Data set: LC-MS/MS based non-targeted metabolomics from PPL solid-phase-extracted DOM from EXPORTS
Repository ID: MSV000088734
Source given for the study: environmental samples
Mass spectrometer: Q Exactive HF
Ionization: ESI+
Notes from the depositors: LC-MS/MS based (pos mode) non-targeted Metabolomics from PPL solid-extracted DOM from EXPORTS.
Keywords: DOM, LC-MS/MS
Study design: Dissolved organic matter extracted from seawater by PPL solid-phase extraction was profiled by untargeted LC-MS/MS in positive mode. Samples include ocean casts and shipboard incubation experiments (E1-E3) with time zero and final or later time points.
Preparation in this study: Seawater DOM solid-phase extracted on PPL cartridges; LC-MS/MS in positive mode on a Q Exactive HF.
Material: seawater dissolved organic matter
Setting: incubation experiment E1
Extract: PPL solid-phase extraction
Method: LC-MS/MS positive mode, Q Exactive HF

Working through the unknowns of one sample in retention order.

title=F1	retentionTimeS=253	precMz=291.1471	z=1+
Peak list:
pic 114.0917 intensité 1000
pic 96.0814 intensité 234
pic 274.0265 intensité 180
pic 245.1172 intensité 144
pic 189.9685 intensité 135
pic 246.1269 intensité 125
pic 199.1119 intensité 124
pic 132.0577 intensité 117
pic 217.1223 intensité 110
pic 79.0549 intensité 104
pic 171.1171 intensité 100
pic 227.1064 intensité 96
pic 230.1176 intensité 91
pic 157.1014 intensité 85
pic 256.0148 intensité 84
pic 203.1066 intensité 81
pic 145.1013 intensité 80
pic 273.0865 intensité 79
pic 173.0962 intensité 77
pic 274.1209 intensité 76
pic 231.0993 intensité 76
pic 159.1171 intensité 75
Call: Formula candidates: C12H24N2O4P+, score 0.11. Mass differences fit CH3NO to 246.1269. Low-mass fragments fit 171.1171 C13H15+, 159.1171 C12H15+, 157.1014 C12H13+, 145.1013 C11H13+, 114.0917 C6H12NO+, 96.0814 C6H10N+, 79.0549 C6H7+.

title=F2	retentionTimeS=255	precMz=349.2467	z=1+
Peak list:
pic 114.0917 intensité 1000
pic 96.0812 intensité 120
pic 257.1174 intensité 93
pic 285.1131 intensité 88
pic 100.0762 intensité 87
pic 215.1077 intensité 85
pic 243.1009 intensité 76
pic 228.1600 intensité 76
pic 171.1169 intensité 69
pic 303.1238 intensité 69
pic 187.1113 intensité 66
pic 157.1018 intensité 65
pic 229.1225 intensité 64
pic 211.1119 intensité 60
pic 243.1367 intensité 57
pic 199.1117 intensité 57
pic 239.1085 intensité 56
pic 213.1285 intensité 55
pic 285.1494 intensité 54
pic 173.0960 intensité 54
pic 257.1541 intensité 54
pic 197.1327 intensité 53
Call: Low-mass fragments fit 114.0917 C6H12NO+, 100.0762 C5H10NO+, 96.0812 C6H10N+.

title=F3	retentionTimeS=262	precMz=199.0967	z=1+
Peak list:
pic 139.0755 intensité 1000 (C8H11O2+ (loss of C2H4O2))
pic 111.0808 intensité 487 (C7H11O+ (loss of C3H4O3))
pic 199.0962 intensité 161 (C10H15O4+ precursor)
pic 74.0971 intensité 130
pic 83.0861 intensité 68 (C6H11+)
pic 100.0760 intensité 38
pic 57.0706 intensité 37
pic 93.0704 intensité 29
pic 97.0654 intensité 26
Call: Likely formula C10H14O4 ([M+H]+, ion C10H15O4+). (p = 0.76)

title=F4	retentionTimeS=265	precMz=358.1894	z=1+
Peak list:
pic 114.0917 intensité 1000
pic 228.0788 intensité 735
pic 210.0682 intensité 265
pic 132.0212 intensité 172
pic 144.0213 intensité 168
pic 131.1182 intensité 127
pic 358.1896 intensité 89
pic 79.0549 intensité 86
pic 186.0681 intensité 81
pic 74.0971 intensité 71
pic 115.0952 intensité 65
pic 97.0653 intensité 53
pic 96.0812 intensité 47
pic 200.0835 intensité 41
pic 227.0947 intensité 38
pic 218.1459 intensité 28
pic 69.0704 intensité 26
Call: Low-mass fragments fit 131.1182 C6H15N2O+, 114.0917 C6H12NO+, 97.0653 C6H9O+, 79.0549 C6H7+, 74.0971 C4H12N+.

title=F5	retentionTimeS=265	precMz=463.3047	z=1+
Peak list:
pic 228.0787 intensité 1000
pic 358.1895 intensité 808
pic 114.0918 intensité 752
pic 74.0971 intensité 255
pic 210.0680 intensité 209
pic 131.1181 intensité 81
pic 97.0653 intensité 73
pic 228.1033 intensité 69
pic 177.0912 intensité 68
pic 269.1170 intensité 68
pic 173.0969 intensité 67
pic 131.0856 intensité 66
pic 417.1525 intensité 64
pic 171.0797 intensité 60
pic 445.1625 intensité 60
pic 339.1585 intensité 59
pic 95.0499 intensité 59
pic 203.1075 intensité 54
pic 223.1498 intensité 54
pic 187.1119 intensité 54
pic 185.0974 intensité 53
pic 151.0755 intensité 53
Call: Low-mass fragments fit 131.1181 C6H15N2O+, 131.0856 C10H11+, 114.0918 C6H12NO+, 97.0653 C6H9O+, 95.0499 C6H7O+, 74.0971 C4H12N+.

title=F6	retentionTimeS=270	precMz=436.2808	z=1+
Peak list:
pic 74.0970 intensité 1000 (C4H12N+)
pic 192.1020 intensité 515 (C11H14NO2+)
pic 114.0917 intensité 314 (C6H12NO+)
pic 228.1601 intensité 197 (C12H22NO3+)
pic 219.2330 intensité 147
pic 69.0704 intensité 116 (C5H9+)
pic 436.2759 intensité 110
pic 191.1176 intensité 108
pic 96.0448 intensité 103 (C5H6NO+)
pic 164.1071 intensité 86 (C10H14NO+)
pic 57.0706 intensité 84 (C4H9+)
pic 96.0810 intensité 63 (C6H10N+)
pic 304.2027 intensité 50 (C17H26N3O2+)
pic 227.1736 intensité 47
pic 298.1101 intensité 46
pic 303.3213 intensité 45
pic 372.1467 intensité 43
pic 400.1723 intensité 42
pic 135.0804 intensité 41 (C9H11O+)
pic 215.1078 intensité 41 (C14H15O2+)
pic 93.0704 intensité 39
pic 355.1574 intensité 39
Call: Likely formula C23H37N3O5 ([M+H]+, ion C23H38N3O5+). (p = 0.84)

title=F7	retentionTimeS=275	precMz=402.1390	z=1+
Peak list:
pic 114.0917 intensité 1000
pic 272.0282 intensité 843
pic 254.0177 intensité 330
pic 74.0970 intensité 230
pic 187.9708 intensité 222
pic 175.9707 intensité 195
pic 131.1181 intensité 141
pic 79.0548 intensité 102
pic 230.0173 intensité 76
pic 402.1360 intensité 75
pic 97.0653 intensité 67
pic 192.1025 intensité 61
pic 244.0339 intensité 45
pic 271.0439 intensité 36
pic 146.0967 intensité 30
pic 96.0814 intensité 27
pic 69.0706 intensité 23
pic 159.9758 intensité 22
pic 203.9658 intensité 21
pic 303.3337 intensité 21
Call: Low-mass fragments fit 131.1181 C6H15N2O+, 114.0917 C6H12NO+, 97.0653 C6H9O+, 79.0548 C6H7+, 74.0970 C4H12N+.

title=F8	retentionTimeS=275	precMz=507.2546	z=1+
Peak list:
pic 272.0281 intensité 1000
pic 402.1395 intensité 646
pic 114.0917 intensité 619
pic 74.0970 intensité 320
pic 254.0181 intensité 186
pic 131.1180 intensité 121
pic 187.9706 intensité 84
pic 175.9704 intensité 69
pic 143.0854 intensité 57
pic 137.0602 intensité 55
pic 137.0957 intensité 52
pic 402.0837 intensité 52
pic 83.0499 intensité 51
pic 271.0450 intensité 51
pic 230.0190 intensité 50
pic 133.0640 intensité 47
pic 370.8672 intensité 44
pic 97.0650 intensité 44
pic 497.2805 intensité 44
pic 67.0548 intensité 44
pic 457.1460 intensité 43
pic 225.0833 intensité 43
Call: Low-mass fragments fit 137.0602 C8H9O2+, 131.1180 C6H15N2O+, 114.0917 C6H12NO+, 83.0499 C5H7O+, 74.0970 C4H12N+.
